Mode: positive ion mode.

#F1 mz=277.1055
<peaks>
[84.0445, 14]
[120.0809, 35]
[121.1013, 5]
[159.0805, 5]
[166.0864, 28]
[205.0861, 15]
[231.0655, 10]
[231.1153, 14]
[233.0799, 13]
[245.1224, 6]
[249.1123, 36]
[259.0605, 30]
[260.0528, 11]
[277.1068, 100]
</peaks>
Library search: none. No confident formula. Low-mass fragments fit 166.0864 C9H12NO2+, 120.0809 C8H10N+, 84.0445 C4H6NO+. Retention 2.8 min.

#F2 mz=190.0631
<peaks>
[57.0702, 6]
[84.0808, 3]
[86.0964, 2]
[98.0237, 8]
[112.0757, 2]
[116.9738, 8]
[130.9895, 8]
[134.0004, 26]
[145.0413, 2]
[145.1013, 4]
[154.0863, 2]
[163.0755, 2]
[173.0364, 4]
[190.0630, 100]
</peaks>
C8H13ClNO2+; most likely C8H12ClNO2 as [M+H]+. No structure assigned. Retention 3.0 min.
Peak assignments: 57.0702: C4H9+; 84.0808: C5H10N+; 86.0964: C5H12N+; 98.0237: C4H4NO2+; 112.0757: C6H10NO+; 116.9738: C4H2ClO2+; 130.9895: C5H4ClO2+; 134.0004: C4H5ClNO2+; 145.0413: C7H10ClO+; 154.0863: C8H12NO2+; 173.0364: C8H10ClO2+; 190.0630: C8H13ClNO2+ (precursor)

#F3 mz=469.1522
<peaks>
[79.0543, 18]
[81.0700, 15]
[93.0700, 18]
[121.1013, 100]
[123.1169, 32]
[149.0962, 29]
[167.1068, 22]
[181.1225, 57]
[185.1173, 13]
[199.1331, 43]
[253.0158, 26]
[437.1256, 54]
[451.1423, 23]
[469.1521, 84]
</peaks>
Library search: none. Ranked ion formulas (unconfirmed): C24H26N2O6P+ (88% of fragment height). Mass differences fit H2O to 451.1423, CH4O to 437.1256. Low-mass fragments fit 167.1068 C10H15O2+, 149.0962 C10H13O+, 123.1169 C9H15+, 93.0700 C7H9+, 81.0700 C6H9+, 79.0543 C6H7+. Retention 2.7 min.

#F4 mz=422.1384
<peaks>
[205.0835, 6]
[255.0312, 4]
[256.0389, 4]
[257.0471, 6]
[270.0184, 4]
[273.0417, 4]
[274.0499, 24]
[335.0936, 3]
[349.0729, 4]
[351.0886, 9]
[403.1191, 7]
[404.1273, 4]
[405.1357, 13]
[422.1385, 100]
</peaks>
Reads as iron adduct ion (FeC17H33NO5Cl+). Retention 2.7 min.

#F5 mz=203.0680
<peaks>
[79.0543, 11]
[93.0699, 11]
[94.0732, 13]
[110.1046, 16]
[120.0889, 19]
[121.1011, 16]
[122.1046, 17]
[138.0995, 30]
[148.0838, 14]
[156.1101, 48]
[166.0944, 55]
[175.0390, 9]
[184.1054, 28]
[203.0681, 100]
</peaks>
Best ion formula, uncertain: C10H12NaO3+. Some main peaks are unassigned, so the spectrum may be mixed. Retention 2.7 min.

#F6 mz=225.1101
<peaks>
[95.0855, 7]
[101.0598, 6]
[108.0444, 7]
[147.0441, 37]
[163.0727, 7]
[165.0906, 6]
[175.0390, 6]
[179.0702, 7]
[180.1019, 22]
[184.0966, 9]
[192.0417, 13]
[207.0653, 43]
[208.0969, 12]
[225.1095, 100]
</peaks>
Best ion formula, uncertain: C10H18NaO4+. This ion alone may not settle the call. Some main peaks are unassigned, so the spectrum may be mixed. Retention 2.8 min.

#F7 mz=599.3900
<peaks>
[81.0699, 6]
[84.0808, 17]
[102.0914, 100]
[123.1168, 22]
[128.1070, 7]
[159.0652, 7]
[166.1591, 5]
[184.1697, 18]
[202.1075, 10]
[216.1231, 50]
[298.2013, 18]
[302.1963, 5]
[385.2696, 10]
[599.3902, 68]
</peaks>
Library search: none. Ranked ion formulas (unconfirmed): C31H55N2O9+ (95% of fragment height). Assuming C31H55N2O9+: fragments: 385.2696 C20H37N2O5+, 302.1963 C15H28NO5+, 298.2013 C16H28NO4+, 216.1231 C10H18NO4+, 202.1075 C9H16NO4+, 184.1697 C11H22NO+, 166.1591 C11H20N+, 159.0652 C7H11O4+, 128.1070 C7H14NO+, 123.1168 C9H15+, 102.0914 C5H12NO+, 84.0808 C5H10N+, 81.0699 C6H9+. Retention 2.9 min.

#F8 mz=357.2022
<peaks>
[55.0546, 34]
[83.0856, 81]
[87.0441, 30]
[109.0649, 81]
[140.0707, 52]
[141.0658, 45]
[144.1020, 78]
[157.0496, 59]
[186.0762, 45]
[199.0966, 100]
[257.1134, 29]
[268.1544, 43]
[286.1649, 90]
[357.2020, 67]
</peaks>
Best ion formula, uncertain: C17H29N2O6+. Retention 2.9 min.
Peak assignments: 55.0546: C4H7+; 83.0856: C6H11+; 87.0441: C4H7O2+; 109.0649: C7H9O+; 140.0707: C7H10NO2+; 141.0658: C6H9N2O2+; 144.1020: C7H14NO2+; 157.0496: C7H9O4+; 186.0762: C8H12NO4+; 199.0966: C10H15O4+; 257.1134: C11H17N2O5+; 268.1544: C14H22NO4+; 286.1649: C14H24NO5+; 357.2020: C17H29N2O6+ (precursor)

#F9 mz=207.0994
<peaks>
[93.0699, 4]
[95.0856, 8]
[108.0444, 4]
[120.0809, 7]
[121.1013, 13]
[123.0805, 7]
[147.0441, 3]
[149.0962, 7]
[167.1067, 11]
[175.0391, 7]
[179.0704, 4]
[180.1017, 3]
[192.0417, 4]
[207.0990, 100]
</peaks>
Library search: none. No confident formula. Low-mass fragments fit 123.0805 C8H11O+, 95.0856 C7H11+, 93.0699 C7H9+. Retention 2.9 min.

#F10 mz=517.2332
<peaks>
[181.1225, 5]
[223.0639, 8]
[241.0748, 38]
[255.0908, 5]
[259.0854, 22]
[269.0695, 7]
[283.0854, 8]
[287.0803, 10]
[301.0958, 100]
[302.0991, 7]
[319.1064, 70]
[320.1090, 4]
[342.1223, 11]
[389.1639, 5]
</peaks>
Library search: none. Ranked ion formulas (unconfirmed): C22H37N4O8S+ (95% of fragment height). Retention 2.7 min.

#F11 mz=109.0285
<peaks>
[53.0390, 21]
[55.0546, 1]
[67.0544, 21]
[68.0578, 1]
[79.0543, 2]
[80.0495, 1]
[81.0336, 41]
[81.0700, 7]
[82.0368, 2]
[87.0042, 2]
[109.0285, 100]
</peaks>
Tentatively 5-Hydroxymethyl-2-furancarboxaldehyde, O=Cc1ccc(CO)o1 (C6H6O3, [M+H-H2O]+). Retention 2.7 min.
Peak assignments: 53.0390: C4H5+; 81.0336: C5H5O+; 109.0285: C6H5O2+ (precursor)
Candidates, with the chance of each: 5-Hydroxymethyl-2-furancarboxaldehyde, O=Cc1ccc(CO)o1 as [M+H-H2O]+ 0.54; 1,4-benzoquinone, O=C1C=CC(=O)C=C1 as [M+H]+ 0.04; none of these 0.42

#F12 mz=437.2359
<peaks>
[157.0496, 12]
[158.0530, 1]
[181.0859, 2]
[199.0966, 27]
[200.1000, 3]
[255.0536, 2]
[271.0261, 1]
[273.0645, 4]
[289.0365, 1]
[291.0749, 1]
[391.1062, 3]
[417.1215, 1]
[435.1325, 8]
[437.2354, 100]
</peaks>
Likely Nonaethylene glycol, OCCOCCOCCOCCOCCOCCOCCOCCOCCO (C18H38O10, [M+Na]+). This ion alone may not settle the call. Retention 2.9 min.
Peak assignments: 157.0496: C7H9O4+; 181.0859: C10H13O3+; 199.0966: C10H15O4+; 437.2354: C18H38NaO10+ (precursor)

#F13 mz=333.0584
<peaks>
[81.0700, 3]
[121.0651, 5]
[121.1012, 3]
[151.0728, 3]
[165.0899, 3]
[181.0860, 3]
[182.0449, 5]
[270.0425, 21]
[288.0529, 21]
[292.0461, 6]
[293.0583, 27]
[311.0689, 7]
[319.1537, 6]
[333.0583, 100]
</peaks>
Best ion formula, uncertain: C14H14NaO8+. This ion alone may not settle the call. Retention 2.6 min.

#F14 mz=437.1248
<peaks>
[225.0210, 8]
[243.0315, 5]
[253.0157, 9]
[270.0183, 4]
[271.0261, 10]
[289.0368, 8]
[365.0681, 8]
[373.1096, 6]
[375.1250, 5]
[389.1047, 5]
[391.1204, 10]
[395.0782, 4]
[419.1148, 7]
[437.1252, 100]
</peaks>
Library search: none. Ranked ion formulas (unconfirmed): C25H17N4O4+ (97% of fragment height). The first would be C25H16N4O4 as [M+H]+. Assuming C25H17N4O4+: fragment formulas: 419.1148 C25H15N4O3+, 391.1204 C24H15N4O2+, 389.1047 C24H13N4O2+, 375.1250 C24H15N4O+, 373.1096 C24H13N4O+. Mass differences fit H2O to 419.1148, C3H6 to 395.0782, CH2O2 to 391.1204, CH2O2 + H2O to 373.1096. Retention 3.0 min.

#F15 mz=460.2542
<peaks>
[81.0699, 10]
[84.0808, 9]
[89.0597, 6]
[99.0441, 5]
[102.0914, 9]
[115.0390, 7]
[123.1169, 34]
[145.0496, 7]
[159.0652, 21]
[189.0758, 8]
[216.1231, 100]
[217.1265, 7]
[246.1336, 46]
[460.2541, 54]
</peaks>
Best ion formula, uncertain: C22H38NO9+. Retention 3.0 min.
Peak assignments: 81.0699: C6H9+; 84.0808: C5H10N+; 89.0597: C4H9O2+; 99.0441: C5H7O2+; 102.0914: C5H12NO+; 115.0390: C5H7O3+; 123.1169: C9H15+; 145.0496: C6H9O4+; 159.0652: C7H11O4+; 189.0758: C8H13O5+; 216.1231: C10H18NO4+; 246.1336: C11H20NO5+; 460.2541: C22H38NO9+ (precursor)

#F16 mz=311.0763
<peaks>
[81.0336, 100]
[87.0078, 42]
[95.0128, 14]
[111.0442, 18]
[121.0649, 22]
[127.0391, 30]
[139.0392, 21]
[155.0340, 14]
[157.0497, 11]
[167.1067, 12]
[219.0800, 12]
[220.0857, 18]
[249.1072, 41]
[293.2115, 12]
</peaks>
C14H15O8+; most likely C14H14O8 as [M+H]+. No structure assigned. Retention 2.6 min.
Peak assignments: 81.0336: C5H5O+; 87.0078: C3H3O3+; 95.0128: C5H3O2+; 111.0442: C6H7O2+; 121.0649: C8H9O+; 127.0391: C6H7O3+; 139.0392: C7H7O3+; 155.0340: C7H7O4+; 157.0497: C7H9O4+

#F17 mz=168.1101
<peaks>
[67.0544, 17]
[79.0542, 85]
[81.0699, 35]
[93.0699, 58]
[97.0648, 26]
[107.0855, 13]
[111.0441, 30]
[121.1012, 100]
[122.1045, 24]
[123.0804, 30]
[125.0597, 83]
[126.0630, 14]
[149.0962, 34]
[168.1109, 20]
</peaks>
The ion is C10H15O2+. What was isolated is the M+1 isotope of that ion. Retention 2.8 min.

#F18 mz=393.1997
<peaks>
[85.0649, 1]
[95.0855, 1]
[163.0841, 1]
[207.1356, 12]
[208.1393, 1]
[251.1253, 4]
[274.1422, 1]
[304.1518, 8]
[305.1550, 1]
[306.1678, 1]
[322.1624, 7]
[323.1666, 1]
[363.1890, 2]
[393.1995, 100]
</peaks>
Best ion formula, uncertain: C18H30N2NaO6+. Retention 2.9 min.
Peak assignments: 85.0649: C5H9O+; 95.0855: C7H11+; 163.0841: C7H12N2NaO+; 207.1356: C11H20NaO2+; 251.1253: C12H20NaO4+; 274.1422: C14H21NNaO3+; 304.1518: C15H23NNaO4+; 306.1678: C15H25NNaO4+; 322.1624: C15H25NNaO5+; 363.1890: C17H28N2NaO5+; 393.1995: C18H30N2NaO6+ (precursor)

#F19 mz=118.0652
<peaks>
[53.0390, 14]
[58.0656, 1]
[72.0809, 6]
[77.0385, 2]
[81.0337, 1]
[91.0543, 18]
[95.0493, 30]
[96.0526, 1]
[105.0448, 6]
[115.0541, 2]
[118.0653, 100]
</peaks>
Best ion formula, uncertain: C8H8N+. Retention 2.8 min.

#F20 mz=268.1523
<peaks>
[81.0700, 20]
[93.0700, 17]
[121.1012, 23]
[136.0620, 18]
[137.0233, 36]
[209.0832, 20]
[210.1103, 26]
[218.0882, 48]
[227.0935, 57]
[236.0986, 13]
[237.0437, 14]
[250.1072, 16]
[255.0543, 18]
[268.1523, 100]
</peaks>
The ion is C12H23NNaO4+. This ion alone may not settle the call. Retention 2.8 min.

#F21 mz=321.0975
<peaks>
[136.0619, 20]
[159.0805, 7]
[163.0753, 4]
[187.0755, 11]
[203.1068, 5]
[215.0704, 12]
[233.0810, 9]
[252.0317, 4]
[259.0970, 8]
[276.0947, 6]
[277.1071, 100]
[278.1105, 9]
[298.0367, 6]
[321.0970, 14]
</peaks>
The ion is C16H17O7+. A better scan would help confirm this. Retention 2.7 min.
Peak assignments: 159.0805: C11H11O+; 187.0755: C12H11O2+; 203.1068: C13H15O2+; 215.0704: C13H11O3+; 233.0810: C13H13O4+; 259.0970: C15H15O4+; 277.1071: C15H17O5+; 321.0970: C16H17O7+ (precursor)
Candidates for C16H16O7 [M+H]+, with the chance of each: Dactylariol, COc1cc(O)c2c(c1)C(=O)C1=C(CC(O)C(C)(O)C1O)C2=O 0.11; none of these 0.89

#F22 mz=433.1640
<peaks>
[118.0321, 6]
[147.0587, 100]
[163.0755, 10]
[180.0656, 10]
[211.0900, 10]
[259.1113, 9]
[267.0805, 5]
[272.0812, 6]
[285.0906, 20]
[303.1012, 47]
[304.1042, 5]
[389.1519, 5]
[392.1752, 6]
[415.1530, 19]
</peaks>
Best ion formula, uncertain: C18H29N2O8S+. This ion alone may not settle the call. Retention 2.6 min.
Peak assignments: 118.0321: C4H8NOS+; 147.0587: C5H11N2OS+; 163.0755: C10H11O2+; 180.0656: C9H10NO3+; 211.0900: C10H15N2OS+; 259.1113: C11H19N2O3S+; 267.0805: C12H15N2O3S+; 285.0906: C12H17N2O4S+; 303.1012: C12H19N2O5S+; 415.1530: C18H27N2O7S+

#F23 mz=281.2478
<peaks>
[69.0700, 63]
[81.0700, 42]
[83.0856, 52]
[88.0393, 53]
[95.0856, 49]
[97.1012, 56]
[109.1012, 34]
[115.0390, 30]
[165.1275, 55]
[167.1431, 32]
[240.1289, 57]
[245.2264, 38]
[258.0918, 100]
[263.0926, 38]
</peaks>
The ion is C18H33O2+. Retention 2.8 min.
Peak assignments: 69.0700: C5H9+; 81.0700: C6H9+; 83.0856: C6H11+; 95.0856: C7H11+; 97.1012: C7H13+; 109.1012: C8H13+; 165.1275: C11H17O+; 167.1431: C11H19O+; 245.2264: C18H29+

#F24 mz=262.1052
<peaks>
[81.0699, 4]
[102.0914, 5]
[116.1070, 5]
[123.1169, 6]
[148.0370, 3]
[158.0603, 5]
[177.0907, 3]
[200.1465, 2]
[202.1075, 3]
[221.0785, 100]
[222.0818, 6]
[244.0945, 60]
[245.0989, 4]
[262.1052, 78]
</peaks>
C12H17NNaO4+; most likely C12H17NO4 as [M+Na]+. No structure assigned. This ion alone may not settle the call. Retention 2.8 min.
Peak assignments: 81.0699: C6H9+; 102.0914: C5H12NO+; 116.1070: C6H14NO+; 123.1169: C9H15+; 158.0603: C10H8NO+; 221.0785: C10H14NaO4+; 244.0945: C12H15NNaO3+; 262.1052: C12H17NNaO4+ (precursor)

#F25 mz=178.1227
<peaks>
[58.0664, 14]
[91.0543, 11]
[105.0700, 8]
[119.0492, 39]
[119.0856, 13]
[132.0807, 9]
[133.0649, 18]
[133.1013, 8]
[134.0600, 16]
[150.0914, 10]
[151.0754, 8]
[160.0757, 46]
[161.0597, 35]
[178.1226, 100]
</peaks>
The ion is C11H16NO+. Retention 2.6 min.
Peak assignments: 91.0543: C7H7+; 105.0700: C8H9+; 119.0492: C8H7O+; 119.0856: C9H11+; 132.0807: C9H10N+; 133.0649: C9H9O+; 133.1013: C10H13+; 134.0600: C8H8NO+; 150.0914: C9H12NO+; 178.1226: C11H16NO+ (precursor)
Candidates for C11H16NO [M]+, with the chance of each: (2-formylphenyl)methyl-trimethylazanium, C[N+](C)(C)Cc1ccccc1C=O 0.25; trimethyl(phenacyl)azanium, C[N+](C)(C)CC(=O)c1ccccc1 0.04; (3-formylphenyl)methyl-trimethylazanium, C[N+](C)(C)Cc1cccc(C=O)c1 0.03; none of these 0.68

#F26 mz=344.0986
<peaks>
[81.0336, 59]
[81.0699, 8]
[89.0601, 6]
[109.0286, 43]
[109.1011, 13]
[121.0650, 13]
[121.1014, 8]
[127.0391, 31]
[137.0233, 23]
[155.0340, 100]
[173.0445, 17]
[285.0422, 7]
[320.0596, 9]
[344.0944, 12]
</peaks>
C14H18NO9+; most likely C14H14O9 as [M+NH4]+. No structure assigned. Retention 2.6 min.
Peak assignments: 81.0336: C5H5O+; 81.0699: C6H9+; 89.0601: C4H9O2+; 109.0286: C6H5O2+; 109.1011: C8H13+; 121.0650: C8H9O+; 127.0391: C6H7O3+; 137.0233: C7H5O3+; 155.0340: C7H7O4+; 173.0445: C7H9O5+; 344.0944: C14H18NO9+ (precursor)

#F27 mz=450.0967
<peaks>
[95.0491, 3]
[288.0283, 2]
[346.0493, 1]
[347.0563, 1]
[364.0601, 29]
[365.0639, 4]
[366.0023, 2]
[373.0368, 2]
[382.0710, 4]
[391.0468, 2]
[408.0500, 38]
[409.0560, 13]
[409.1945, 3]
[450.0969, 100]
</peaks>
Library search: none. No confident formula. Mass differences fit C3H6 to 408.0500. Low-mass fragments fit 95.0491 C6H7O+. Retention 2.9 min.

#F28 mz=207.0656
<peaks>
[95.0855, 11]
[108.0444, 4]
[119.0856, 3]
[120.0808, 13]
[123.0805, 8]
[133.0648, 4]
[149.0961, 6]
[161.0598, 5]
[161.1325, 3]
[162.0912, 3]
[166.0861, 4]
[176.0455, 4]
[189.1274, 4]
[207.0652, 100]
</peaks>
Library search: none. No confident formula. Mass differences fit CH2O2 to 161.0598, C2H2O3 to 133.0648. Low-mass fragments fit 119.0856 C9H11+. Retention 2.9 min.

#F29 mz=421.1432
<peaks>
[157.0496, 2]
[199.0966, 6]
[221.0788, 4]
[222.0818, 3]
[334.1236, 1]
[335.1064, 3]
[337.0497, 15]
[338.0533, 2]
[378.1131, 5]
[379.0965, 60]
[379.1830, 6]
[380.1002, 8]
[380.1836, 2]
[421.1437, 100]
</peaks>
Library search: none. Ranked ion formulas (unconfirmed): C20H25N2O6S+ (66% of fragment height); C14H26N2NaO11+ (66% of fragment height). Mass differences fit C3H6 to 379.0965. Retention 2.9 min.

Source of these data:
Organism: Alternaria
Acquired on: Q Exactive
Study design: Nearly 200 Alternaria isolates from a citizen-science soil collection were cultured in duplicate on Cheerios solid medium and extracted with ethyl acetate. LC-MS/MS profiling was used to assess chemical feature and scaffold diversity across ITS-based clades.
Time: 3 weeks
Material: fungal culture extract
Extract: ethyl acetate
Method: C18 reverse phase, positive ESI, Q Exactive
Study: Chemical and Genetic Fungal Diversity
